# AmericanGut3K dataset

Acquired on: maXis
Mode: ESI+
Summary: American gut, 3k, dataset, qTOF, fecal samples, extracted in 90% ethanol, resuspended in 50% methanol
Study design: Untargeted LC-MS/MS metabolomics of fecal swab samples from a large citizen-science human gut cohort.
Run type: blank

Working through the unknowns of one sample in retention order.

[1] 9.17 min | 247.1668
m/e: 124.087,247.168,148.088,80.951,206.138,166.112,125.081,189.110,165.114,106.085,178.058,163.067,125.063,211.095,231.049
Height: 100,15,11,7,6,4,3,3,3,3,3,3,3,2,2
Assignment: Ion formula probably C12H19N6+. This scan alone may not settle the call.
Assigned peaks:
- 124.087 C6H10N3+
- 247.168 C12H19N6+ precursor

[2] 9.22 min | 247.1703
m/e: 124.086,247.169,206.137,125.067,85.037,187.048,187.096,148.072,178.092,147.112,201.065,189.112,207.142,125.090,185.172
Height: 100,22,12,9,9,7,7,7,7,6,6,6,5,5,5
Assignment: Ion formula probably C16H23O2+. This scan alone may not settle the call. Much of the strong signal is not assigned to this ion.

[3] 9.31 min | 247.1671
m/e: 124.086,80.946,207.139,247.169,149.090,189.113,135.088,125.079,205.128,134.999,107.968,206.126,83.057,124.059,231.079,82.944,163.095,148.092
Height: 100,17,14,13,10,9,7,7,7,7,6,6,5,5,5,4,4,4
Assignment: Ion formula probably C12H19N6+. This scan alone may not settle the call.
Assigned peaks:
- 124.086 C6H10N3+
- 189.113 C10H13N4+
